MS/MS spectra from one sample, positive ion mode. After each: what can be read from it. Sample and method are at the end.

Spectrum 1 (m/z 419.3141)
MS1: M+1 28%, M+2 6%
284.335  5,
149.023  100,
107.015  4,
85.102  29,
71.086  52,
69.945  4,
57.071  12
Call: Candidate ion formulas, none certain: C26H43O4+ (score 0.89, explains 81%). Assuming C26H43O4+: assigned ions: 149.023 C8H5O3+, 85.102 C6H13+, 71.086 C5H11+, 57.071 C4H9+. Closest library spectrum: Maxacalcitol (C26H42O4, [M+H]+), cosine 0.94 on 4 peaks; too weak to name it. RT 735 s. CE 35.

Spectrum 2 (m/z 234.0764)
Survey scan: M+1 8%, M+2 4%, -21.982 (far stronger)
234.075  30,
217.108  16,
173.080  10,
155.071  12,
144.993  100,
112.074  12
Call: [M+Na]+ of C7H17NO4S; best candidate, uncertain: C[N+](C)(CCO)CCCS(=O)(=O)[O-]. Likely class: Organic sulfonic acids and derivatives. RT 690 s. CE 35.
Peak assignments: 112.074: C4H11NNaO+ (loss of C3H6O3S) | 144.993: C3H6NaO3S+ (loss of C4H11NO) | 234.075: C7H17NNaO4S+ (precursor)
Possible structures for C7H17NO4S [M+Na]+ (probability): C[N+](C)(CCO)CCCS(=O)(=O)[O-] (0.59) | none of these (0.41)

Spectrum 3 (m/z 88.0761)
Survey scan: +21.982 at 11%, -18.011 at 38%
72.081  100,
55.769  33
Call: The ion is C4H10NO+. This scan alone may not settle the call. RT 745 s. CE 35.

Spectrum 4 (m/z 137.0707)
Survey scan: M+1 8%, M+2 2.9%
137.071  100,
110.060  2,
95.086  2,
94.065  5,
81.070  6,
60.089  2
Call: [M]+ of C7H9N2O; best candidate, uncertain: 1-Methylnicotinamide, C[n+]1cccc(C(N)=O)c1. Likely class: Pyridines and derivatives. RT 744 s. CE 40.
Peak assignments: 81.070: C6H9+ (loss of CN2O) | 94.065: C6H8N+ (loss of HNCO) | 110.060: C6H8NO+ (loss of HCN) | 137.071: C7H9N2O+ (precursor)
Possible structures for C7H9N2O [M]+ (probability): 1-Methylnicotinamide, C[n+]1cccc(C(N)=O)c1 (0.58) | none of these (0.42)

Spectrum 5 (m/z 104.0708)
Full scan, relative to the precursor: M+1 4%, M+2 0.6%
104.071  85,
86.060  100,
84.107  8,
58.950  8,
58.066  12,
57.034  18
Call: [M+H]+ of C4H9NO2; best candidate, uncertain: 3-aminoisobutanoic acid, CC(CN)C(=O)O. RT 704 s. CE 35.
Peak assignments: 57.034: C3H5O+ (loss of CH5NO) | 58.066: C3H8N+ (loss of CH2O2) | 86.060: C4H8NO+ (loss of H2O) | 104.071: C4H10NO2+ (precursor)
Possible structures for C4H9NO2 [M+H]+ (probability): 3-aminoisobutanoic acid, CC(CN)C(=O)O (0.62) | none of these (0.38)

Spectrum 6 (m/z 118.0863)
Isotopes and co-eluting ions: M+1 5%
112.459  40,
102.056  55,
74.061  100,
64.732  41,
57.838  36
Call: The ion is C5H12NO2+. RT 711 s. CE 35.
Peak assignments: 74.061: C3H8NO+ (loss of C2H4O) | 102.056: C4H8NO2+ (loss of CH4)

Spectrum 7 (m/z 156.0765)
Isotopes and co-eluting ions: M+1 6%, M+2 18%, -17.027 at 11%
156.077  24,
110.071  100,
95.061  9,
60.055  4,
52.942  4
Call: C6H10N3O2+; most likely C6H9N3O2 as [M+H]+. No structure assigned. RT 741 s. CE 35.
Peak assignments: 95.061: C5H7N2+ (loss of CH3NO2) | 110.071: C5H8N3+ (loss of CH2O2) | 156.077: C6H10N3O2+ (precursor)
Possible structures for C6H9N3O2 [M+H]+ (probability): histidine, NC(Cc1c[nH]cn1)C(=O)O (0.38) | Cc1ncc(N)n1CC(=O)O (in silico) (0.04) | 3-(1-Pyrazolyl)-alanine, NC(Cn1cccn1)C(=O)O (0.03) | none of these (0.55)

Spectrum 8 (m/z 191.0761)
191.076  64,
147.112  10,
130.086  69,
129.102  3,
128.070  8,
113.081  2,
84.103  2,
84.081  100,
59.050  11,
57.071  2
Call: Small ions: 59.050 C3H7O+. No confident formula. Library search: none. The spectrum may be mixed. RT 721 s. CE 35.

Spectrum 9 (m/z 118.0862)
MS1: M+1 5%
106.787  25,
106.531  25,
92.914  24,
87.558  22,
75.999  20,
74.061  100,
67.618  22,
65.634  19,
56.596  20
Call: The ion is C5H12NO2+. Some main peaks are unassigned, so the spectrum may be mixed. RT 741 s. CE 35.

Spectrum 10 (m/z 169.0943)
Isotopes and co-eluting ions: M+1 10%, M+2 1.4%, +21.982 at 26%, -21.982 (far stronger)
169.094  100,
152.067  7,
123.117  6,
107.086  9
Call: The ion is C6H14N2NaO2+. This scan alone may not settle the call. RT 715 s. CE 35.

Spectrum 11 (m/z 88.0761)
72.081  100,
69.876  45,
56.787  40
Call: The ion is C4H10NO+. This scan alone may not settle the call. RT 714 s. CE 35.

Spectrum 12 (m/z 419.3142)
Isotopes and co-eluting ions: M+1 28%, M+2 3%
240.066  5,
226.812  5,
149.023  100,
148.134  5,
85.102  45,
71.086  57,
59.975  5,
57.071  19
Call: Candidate ion formulas, none certain: C26H43O4+ (score 0.85, explains 76%). Assuming C26H43O4+: assigned ions: 149.023 C8H5O3+, 85.102 C6H13+, 71.086 C5H11+, 57.071 C4H9+. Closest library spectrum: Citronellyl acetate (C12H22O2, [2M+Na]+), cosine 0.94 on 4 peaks; too weak to name it. RT 701 s. CE 35.

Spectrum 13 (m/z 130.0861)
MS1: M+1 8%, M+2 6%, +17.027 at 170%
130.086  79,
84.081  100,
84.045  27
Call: [M+H]+ of C6H11NO2; best candidate, uncertain: Pipecolic acid, O=C(O)C1CCCCN1. Likely class: Carboxylic acids and derivatives. RT 683 s. CE 35.
Peak assignments: 84.045: C4H6NO+ (loss of C2H6O) | 84.081: C5H10N+ (loss of CH2O2) | 130.086: C6H12NO2+ (precursor)
Possible structures for C6H11NO2 [M+H]+ (probability): Pipecolic acid, O=C(O)C1CCCCN1 (0.70) | none of these (0.30)

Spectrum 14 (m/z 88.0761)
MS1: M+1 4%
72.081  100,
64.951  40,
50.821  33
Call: The ion is C4H10NO+. This scan alone may not settle the call. RT 686 s. CE 35.

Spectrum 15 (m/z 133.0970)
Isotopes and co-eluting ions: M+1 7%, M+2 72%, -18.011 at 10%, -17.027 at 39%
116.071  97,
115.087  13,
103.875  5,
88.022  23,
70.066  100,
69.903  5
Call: [M+H]+ of C5H12N2O2, probably Ornithine, NCCCC(N)C(=O)O. Likely class: Carboxylic acids and derivatives. RT 711 s. CE 35.
Peak assignments: 70.066: C4H8N+ (loss of CH5NO2) | 115.087: C5H11N2O+ (loss of H2O) | 116.071: C5H10NO2+ (loss of NH3)
Possible structures for C5H12N2O2 [M+H]+ (probability): Ornithine, NCCCC(N)C(=O)O (0.82) | none of these (0.18)

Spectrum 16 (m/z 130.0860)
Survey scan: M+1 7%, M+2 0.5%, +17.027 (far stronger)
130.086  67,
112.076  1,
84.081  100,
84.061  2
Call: C6H12NO2+; most likely C6H11NO2 as [M+H]+. No structure assigned. RT 731 s. CE 35.
Peak assignments: 84.081: C5H10N+ (loss of CH2O2) | 130.086: C6H12NO2+ (precursor)

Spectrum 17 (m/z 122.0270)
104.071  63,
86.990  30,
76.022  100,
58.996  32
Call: [M+H]+ of C3H7NO2S; a weak lead is Cysteine, NC(CS)C(=O)O or something close to it. Likely class: Carboxylic acids and derivatives. The spectrum may be mixed. RT 745 s. CE 35.
Peak assignments: 58.996: C2H3S+ (loss of CH5NO2) | 76.022: C2H6NS+ (loss of CH2O2) | 86.990: C3H3OS+ (loss of H2O + NH3)
Possible structures for C3H7NO2S [M+H]+ (probability): Cysteine, NC(CS)C(=O)O (0.40) | none of these (0.60)

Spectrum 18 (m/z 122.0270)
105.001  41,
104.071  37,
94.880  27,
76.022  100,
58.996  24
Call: [M+H]+ of C3H7NO2S; a weak lead is Cysteine, NC(CS)C(=O)O or something close to it. Likely class: Carboxylic acids and derivatives. RT 718 s. CE 35.
Peak assignments: 58.996: C2H3S+ (loss of CH5NO2) | 76.022: C2H6NS+ (loss of CH2O2) | 105.001: C3H5O2S+ (loss of NH3)
Possible structures for C3H7NO2S [M+H]+ (probability): Cysteine, NC(CS)C(=O)O (0.39) | 2-(sulfanylamino)propanoic acid, CC(NS)C(=O)O (0.03) | none of these (0.58)

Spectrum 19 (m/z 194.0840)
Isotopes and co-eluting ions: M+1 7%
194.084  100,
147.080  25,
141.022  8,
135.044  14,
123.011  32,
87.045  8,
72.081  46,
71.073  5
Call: Tentative composition C7H16NO3S+. RT 735 s. CE 35.
Peak assignments: 72.081: C4H10N+ (loss of C3H6O3S) | 87.045: C4H7O2+ (loss of C3H9NOS) | 123.011: C3H7O3S+ (loss of C4H9N) | 194.084: C7H16NO3S+ (precursor)

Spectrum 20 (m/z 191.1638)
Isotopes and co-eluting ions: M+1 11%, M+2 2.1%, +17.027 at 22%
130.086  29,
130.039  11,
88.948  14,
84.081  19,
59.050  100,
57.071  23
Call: Small ions: 59.050 C3H7O+, 57.071 C4H9+. No confident formula. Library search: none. RT 704 s. CE 35.

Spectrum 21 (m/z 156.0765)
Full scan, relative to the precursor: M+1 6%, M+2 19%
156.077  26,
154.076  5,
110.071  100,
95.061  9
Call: C6H10N3O2+; most likely C6H9N3O2 as [M+H]+. No structure assigned. RT 704 s. CE 35.
Peak assignments: 95.061: C5H7N2+ (loss of CH3NO2) | 110.071: C5H8N3+ (loss of CH2O2) | 156.077: C6H10N3O2+ (precursor)
Possible structures for C6H9N3O2 [M+H]+ (probability): histidine, NC(Cc1c[nH]cn1)C(=O)O (0.37) | 3-Imidazolyl-alanine, NC(Cc1ncc[nH]1)C(=O)O (0.08) | Cc1ncc(N)n1CC(=O)O (in silico) (0.04) | none of these (0.51)

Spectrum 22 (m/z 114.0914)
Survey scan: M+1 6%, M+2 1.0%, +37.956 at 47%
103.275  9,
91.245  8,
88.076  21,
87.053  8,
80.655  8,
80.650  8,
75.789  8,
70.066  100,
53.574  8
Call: The ion is C6H12NO+. RT 700 s. CE 35.
Peak assignments: 70.066: C4H8N+ (loss of C2H4O) | 88.076: C4H10NO+ (loss of C2H2)
Possible structures for C6H11NO [M+H]+ (probability): 2,4,5-trimethyl-2,5-dihydro-1,3-oxazole, CC1=NC(C)OC1C (0.14) | none of these (0.86)

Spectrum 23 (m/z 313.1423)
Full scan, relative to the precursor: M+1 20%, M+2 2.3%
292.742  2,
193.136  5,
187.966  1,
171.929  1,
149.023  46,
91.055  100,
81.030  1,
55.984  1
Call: [M+H]+ of C19H20O4; probably Benzyl butyl phthalate, CCCCOC(=O)c1ccccc1C(=O)OCc1ccccc1 or a near isomer. Likely class: Benzene and substituted derivatives. RT 697 s. CE 35.
Peak assignments: 91.055: C7H7+ | 149.023: C8H5O3+ (loss of C11H16O)
Possible structures for C19H20O4 [M+H]+ (probability): Benzyl butyl phthalate, CCCCOC(=O)c1ccccc1C(=O)OCc1ccccc1 (0.86) | none of these (0.14)

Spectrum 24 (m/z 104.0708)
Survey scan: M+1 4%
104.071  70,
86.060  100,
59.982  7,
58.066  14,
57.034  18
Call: [M+H]+ of C4H9NO2; best candidate, uncertain: 3-aminoisobutanoic acid, CC(CN)C(=O)O. RT 738 s. CE 35.
Peak assignments: 57.034: C3H5O+ (loss of CH5NO) | 58.066: C3H8N+ (loss of CH2O2) | 86.060: C4H8NO+ (loss of H2O) | 104.071: C4H10NO2+ (precursor)
Possible structures for C4H9NO2 [M+H]+ (probability): 3-aminoisobutanoic acid, CC(CN)C(=O)O (0.62) | none of these (0.38)

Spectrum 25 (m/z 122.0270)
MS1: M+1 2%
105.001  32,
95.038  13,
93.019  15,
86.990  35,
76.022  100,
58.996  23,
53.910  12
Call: [M+H]+ of C3H7NO2S; best candidate, uncertain: Cysteine, NC(CS)C(=O)O. Likely class: Carboxylic acids and derivatives. RT 693 s. CE 35.
Peak assignments: 58.996: C2H3S+ (loss of CH5NO2) | 76.022: C2H6NS+ (loss of CH2O2) | 86.990: C3H3OS+ (loss of H2O + NH3) | 105.001: C3H5O2S+ (loss of NH3)
Possible structures for C3H7NO2S [M+H]+ (probability): Cysteine, NC(CS)C(=O)O (0.56) | none of these (0.44)

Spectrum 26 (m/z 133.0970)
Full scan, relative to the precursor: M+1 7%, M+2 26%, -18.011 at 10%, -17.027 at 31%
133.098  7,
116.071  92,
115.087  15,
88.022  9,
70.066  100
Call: [M+H]+ of C5H12N2O2, probably Ornithine, NCCCC(N)C(=O)O. Likely class: Carboxylic acids and derivatives. RT 690 s. CE 35.
Peak assignments: 70.066: C4H8N+ (loss of CH5NO2) | 115.087: C5H11N2O+ (loss of H2O) | 116.071: C5H10NO2+ (loss of NH3) | 133.098: C5H13N2O2+ (precursor)
Possible structures for C5H12N2O2 [M+H]+ (probability): Ornithine, NCCCC(N)C(=O)O (0.83) | none of these (0.17)

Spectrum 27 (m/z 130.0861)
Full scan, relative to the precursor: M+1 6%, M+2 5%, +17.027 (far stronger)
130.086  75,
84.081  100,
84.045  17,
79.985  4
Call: C6H12NO2+; most likely C6H11NO2 as [M+H]+. No structure assigned. Likely class: Carboxylic acids and derivatives. RT 708 s. CE 35.
Peak assignments: 84.045: C4H6NO+ (loss of C2H6O) | 84.081: C5H10N+ (loss of CH2O2) | 130.086: C6H12NO2+ (precursor)
Possible structures for C6H11NO2 [M+H]+ (probability): cycloleucine, NC1(C(=O)O)CCCC1 (0.10) | none of these (0.90)

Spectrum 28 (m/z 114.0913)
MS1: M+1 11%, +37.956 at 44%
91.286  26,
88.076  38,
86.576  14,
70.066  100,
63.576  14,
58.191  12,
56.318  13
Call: C6H12NO+; most likely C6H11NO as [M+H]+. No structure assigned. RT 724 s. CE 35.
Peak assignments: 70.066: C4H8N+ (loss of C2H4O) | 88.076: C4H10NO+ (loss of C2H2)
Possible structures for C6H13NO2 [M+H-H2O]+ (probability): 4-(2-Hydroxyethyl)morpholine, OCCN1CCOCC1 (0.16) | none of these (0.84)

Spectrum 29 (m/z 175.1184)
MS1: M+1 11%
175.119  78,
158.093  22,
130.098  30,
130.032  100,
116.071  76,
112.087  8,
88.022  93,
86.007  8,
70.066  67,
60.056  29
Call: [M+H]+ of C6H14N4O2, probably Arginine, NC(N)=NCCCC(N)C(=O)O. Likely class: Carboxylic acids and derivatives. RT 728 s. CE 35.
Peak assignments: 70.066: C4H8N+ (loss of C2H7N3O2) | 112.087: C5H10N3+ (loss of CH5NO2) | 116.071: C5H10NO2+ (loss of CH5N3) | 130.098: C5H12N3O+ (loss of CH3NO) | 158.093: C6H12N3O2+ (loss of NH3) | 175.119: C6H15N4O2+ (precursor)
Possible structures for C6H14N4O2 [M+H]+ (probability): Arginine, NC(N)=NCCCC(N)C(=O)O (0.89) | none of these (0.11)

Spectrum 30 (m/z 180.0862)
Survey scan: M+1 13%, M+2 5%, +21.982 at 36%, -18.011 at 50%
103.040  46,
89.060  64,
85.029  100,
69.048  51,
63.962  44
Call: Tentative composition C6H14NO5+. RT 711 s. CE 35.
Peak assignments: 85.029: C4H5O2+ (loss of C2H9NO3) | 89.060: C4H9O2+ (loss of C2H5NO3) | 103.040: C4H7O3+ (loss of C2H7NO2)

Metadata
Organism or sample type: Mus musculus
MS platform: Thermo Q Exactive Orbitrap
Run details: material: maternal serum; health: diabetic pregnancy (hyperglycemic); time: embryonic day 15; genotype: Akita diabetic dam; treatment: 13C-glucose infusion of dam for 3 hours
Study: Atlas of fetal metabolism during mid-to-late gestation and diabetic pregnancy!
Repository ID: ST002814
